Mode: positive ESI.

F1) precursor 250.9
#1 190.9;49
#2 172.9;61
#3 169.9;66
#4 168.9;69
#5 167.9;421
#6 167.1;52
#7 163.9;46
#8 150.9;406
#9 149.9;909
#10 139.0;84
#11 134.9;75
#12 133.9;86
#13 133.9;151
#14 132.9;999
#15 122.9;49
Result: Likely inorganic or metal-containing ion. RT 12 s.

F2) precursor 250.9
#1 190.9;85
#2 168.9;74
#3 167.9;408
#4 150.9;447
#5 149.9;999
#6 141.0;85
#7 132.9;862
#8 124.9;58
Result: Likely inorganic or metal-containing ion. RT 14 s.

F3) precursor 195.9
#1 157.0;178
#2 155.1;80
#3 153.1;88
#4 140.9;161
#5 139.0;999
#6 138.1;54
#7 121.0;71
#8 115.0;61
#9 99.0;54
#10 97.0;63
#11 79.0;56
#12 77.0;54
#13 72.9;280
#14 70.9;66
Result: Likely inorganic or metal-containing ion. RT 14 s.

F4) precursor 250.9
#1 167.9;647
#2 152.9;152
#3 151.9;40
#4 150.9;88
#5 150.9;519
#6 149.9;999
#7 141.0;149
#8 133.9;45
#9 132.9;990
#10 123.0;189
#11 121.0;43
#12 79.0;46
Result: Likely inorganic or metal-containing ion. RT 14 s.

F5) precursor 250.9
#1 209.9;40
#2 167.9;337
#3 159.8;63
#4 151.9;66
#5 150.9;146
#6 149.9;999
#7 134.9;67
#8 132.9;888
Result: Likely inorganic or metal-containing ion. RT 15 s.

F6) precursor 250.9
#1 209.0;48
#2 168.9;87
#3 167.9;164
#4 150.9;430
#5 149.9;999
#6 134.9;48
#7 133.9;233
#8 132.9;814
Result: Likely inorganic or metal-containing ion. RT 16 s.

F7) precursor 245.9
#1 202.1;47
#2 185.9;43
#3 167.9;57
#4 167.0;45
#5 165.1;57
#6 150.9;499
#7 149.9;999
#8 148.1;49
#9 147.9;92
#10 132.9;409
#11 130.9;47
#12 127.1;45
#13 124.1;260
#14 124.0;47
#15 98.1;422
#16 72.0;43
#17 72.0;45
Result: Likely inorganic or metal-containing ion. RT 16 s.

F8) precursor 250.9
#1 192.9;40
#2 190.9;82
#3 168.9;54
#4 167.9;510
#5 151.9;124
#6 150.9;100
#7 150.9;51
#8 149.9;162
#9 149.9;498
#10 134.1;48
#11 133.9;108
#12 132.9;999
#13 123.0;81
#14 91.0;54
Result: Likely inorganic or metal-containing ion. RT 16 s.

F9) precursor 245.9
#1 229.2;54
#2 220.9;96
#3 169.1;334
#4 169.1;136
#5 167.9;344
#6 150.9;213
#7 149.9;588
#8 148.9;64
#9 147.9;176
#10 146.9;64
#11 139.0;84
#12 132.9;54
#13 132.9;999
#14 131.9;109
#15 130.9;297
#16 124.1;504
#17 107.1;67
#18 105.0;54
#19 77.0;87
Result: Likely inorganic or metal-containing ion. RT 17 s.

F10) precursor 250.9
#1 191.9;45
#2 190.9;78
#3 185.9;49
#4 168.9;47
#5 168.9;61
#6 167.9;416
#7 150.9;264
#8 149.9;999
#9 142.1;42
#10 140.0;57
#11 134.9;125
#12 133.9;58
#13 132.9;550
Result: Likely inorganic or metal-containing ion. RT 17 s.

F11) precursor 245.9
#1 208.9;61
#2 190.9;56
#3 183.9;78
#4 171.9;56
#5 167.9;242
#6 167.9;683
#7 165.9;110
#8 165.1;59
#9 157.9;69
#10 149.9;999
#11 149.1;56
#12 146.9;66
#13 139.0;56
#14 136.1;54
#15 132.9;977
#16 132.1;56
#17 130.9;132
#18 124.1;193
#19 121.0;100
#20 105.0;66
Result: Likely inorganic or metal-containing ion. RT 18 s.

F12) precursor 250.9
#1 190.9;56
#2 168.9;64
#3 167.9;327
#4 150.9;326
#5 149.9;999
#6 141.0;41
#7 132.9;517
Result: Likely inorganic or metal-containing ion. RT 18 s.

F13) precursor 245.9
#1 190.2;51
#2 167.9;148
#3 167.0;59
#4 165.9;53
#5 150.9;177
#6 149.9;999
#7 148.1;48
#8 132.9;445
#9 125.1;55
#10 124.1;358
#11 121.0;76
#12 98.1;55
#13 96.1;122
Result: Likely inorganic or metal-containing ion. RT 19 s.

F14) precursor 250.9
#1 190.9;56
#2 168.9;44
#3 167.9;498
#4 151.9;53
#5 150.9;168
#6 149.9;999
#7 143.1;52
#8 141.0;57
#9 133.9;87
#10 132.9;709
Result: Likely inorganic or metal-containing ion. RT 19 s.

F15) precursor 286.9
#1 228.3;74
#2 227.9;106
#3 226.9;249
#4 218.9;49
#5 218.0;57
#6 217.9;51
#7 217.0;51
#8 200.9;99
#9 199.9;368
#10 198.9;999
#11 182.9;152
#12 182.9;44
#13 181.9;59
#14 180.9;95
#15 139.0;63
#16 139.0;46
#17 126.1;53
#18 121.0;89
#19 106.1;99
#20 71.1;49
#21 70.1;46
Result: Likely inorganic or metal-containing ion. RT 19 s.

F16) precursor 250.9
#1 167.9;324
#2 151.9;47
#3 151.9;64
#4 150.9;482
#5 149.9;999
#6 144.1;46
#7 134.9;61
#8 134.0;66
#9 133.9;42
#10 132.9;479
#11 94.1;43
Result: Likely inorganic or metal-containing ion. RT 20 s.

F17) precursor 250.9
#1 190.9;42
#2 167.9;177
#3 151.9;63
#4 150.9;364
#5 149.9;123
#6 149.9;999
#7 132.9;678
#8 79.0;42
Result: Likely inorganic or metal-containing ion. RT 21 s.

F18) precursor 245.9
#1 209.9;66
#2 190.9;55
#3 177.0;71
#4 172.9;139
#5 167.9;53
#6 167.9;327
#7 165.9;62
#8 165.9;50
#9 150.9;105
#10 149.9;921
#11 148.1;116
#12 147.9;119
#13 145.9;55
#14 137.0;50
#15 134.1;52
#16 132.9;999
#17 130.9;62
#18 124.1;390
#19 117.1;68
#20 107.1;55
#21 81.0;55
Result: Likely inorganic or metal-containing ion. RT 22 s.

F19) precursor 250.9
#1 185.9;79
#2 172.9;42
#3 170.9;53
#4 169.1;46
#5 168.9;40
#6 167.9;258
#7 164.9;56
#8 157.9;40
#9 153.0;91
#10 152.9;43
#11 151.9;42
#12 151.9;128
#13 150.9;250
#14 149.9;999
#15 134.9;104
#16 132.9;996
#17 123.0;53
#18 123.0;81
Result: Likely inorganic or metal-containing ion. RT 22 s.
